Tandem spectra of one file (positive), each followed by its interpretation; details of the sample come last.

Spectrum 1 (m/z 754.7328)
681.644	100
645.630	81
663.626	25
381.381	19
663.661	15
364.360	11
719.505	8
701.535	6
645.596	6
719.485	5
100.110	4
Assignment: Formula candidates: C47H96NO5+ (score 0.17, explains 33%). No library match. tR 9.3 min.

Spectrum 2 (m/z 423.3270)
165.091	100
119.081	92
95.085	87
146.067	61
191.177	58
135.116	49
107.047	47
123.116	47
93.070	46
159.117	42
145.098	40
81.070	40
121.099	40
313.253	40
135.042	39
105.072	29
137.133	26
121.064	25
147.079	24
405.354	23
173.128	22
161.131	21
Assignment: Low-mass fragments fit 159.117 C12H15+, 137.133 C10H17+, 119.081 C4H11N2O2+, 93.070 C7H9+, 81.070 C6H9+. No formula scored well. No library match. tR 9.3 min.

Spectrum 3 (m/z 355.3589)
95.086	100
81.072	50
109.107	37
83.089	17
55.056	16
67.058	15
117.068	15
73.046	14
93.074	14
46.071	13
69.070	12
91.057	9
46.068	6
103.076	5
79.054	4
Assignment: Low-mass fragments fit 95.086 C7H11+, 69.070 C5H9+. No formula scored well. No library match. tR 9.3 min.

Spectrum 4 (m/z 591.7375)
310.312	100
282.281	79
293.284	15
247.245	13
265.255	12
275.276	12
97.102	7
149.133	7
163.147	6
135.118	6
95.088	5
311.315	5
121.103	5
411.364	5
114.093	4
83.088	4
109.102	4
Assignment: Low-mass fragments fit 149.133 C11H17+, 135.118 C10H15+, 97.102 C7H13+. No formula scored well. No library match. tR 9.3 min.

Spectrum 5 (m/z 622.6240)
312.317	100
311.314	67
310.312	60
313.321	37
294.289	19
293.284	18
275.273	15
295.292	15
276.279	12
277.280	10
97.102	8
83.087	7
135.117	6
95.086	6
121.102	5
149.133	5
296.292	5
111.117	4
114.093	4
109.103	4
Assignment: Low-mass fragments fit 149.133 C11H17+, 135.117 C10H15+, 121.102 C9H13+, 97.102 C7H13+, 95.086 C7H11+, 83.087 C6H11+. No formula scored well. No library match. tR 9.4 min.

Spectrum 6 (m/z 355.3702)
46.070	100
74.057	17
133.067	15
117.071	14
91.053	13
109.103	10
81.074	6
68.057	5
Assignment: Tentative composition C22H47N2O+. A better scan would help confirm this. Much of the strong signal is not assigned to this ion. tR 9.4 min.

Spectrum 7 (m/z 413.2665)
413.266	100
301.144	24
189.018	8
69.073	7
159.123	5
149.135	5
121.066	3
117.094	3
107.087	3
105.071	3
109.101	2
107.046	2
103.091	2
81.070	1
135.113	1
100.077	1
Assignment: The ion is C24H38NaO4+. tR 9.4 min.

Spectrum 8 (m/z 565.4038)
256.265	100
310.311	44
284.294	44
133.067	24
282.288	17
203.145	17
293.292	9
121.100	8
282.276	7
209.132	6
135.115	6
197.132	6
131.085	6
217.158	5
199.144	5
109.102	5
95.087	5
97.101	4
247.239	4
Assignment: Tentative composition C40H53O2+. Much of the strong signal is not assigned to this ion. tR 9.4 min.

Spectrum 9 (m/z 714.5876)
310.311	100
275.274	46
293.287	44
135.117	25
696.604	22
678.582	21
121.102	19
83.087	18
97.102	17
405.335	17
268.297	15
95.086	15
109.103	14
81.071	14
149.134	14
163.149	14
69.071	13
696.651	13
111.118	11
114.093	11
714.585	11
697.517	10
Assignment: Tentative composition C41H80NO8+. Estimated probability 0.75. tR 9.4 min.
Peak formulas, by exact mass: m/z 714.585 C41H80NO8+ precursor | m/z 310.311 C20H40NO+ | m/z 275.274 C20H35+ | m/z 163.149 C12H19+ | m/z 149.134 C11H17+ | m/z 135.117 C10H15+ | m/z 121.102 C9H13+ | m/z 111.118 C8H15+ | m/z 109.103 C8H13+ | m/z 97.102 C7H13+ | m/z 95.086 C7H11+ | m/z 83.087 C6H11+ | m/z 81.071 C6H9+ | m/z 69.071 C5H9+

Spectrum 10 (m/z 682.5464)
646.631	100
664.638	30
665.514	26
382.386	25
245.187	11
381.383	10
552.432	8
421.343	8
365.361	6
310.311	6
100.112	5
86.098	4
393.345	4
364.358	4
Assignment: Tentative composition C37H72N5O6+. This ion alone may not settle the call. Much of the strong signal is not assigned to this ion. tR 9.4 min.

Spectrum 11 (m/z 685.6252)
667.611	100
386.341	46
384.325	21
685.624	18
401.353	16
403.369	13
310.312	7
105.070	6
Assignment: Likely formula C44H80N2O3 ([M+H]+, ion C44H81N2O3+). Class: Fatty Acyls. Estimated probability 0.87. tR 9.4 min.
Peak formulas, by exact mass: m/z 685.624 C44H81N2O3+ precursor | m/z 667.611 C44H79N2O2+ loss of H2O | m/z 403.369 C26H47N2O+ | m/z 401.353 C26H45N2O+ | m/z 386.341 C26H44NO+ | m/z 384.325 C26H42NO+ | m/z 310.312 C20H40NO+ | m/z 105.070 C8H9+
Possible structures for C44H80N2O3 [M+H]+ (probability): CCCCCCCCCCCCCCCCCC(=O)NCc1cccc(CNC(=O)CCCCCCCCCCC(O)CCCCCC)c1: 0.16 | CCCCCCCCCCCCCCCCCC(=O)NCc1cccc(CNC(=O)CCCCCCCCCCCCCCCCCO)c1 (in silico): 0.03 | not listed: 0.81

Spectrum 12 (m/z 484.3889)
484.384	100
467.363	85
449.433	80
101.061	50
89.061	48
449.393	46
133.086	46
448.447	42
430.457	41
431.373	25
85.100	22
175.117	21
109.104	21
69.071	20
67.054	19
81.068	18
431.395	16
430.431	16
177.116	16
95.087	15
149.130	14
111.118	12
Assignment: Precursor loses NH3 to 467.363. Low-mass fragments fit 111.118 C8H15+, 101.061 C5H9O2+, 95.087 C7H11+, 89.061 C4H9O2+, 85.100 C6H13+, 69.071 C5H9+. Possible markers: 89.061 (polyethylene glycol unit). No formula scored well. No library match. tR 9.5 min.

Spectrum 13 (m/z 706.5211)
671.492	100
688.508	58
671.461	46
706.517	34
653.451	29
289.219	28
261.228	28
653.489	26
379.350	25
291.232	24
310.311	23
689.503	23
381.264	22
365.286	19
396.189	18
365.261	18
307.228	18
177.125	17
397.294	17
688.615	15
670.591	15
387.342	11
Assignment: Precursor loses H2O to 688.508. No formula scored well. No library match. tR 9.5 min.

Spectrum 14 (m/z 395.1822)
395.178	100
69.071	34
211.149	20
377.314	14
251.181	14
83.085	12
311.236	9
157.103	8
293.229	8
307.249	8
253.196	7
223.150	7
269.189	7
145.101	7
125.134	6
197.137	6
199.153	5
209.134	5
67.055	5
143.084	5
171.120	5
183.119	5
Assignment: Low-mass fragments fit 157.103 C12H13+, 83.085 C6H11+, 69.071 C5H9+, 67.055 C5H7+. No formula scored well. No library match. tR 9.5 min.

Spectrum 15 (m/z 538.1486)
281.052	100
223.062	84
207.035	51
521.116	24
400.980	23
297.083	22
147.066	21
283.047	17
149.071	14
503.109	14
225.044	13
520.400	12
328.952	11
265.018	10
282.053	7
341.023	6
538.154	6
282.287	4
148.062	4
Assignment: Reads as siloxane background ion. Estimated probability 0.95. tR 9.5 min.

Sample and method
MS platform: TripleTOF 5600
Sample: method: positive mode, TripleTOF 5600; run type: pooled QC
Dataset: Nitrogen deposition soil samples
Tags: untargeted soil metabolomics
Accession: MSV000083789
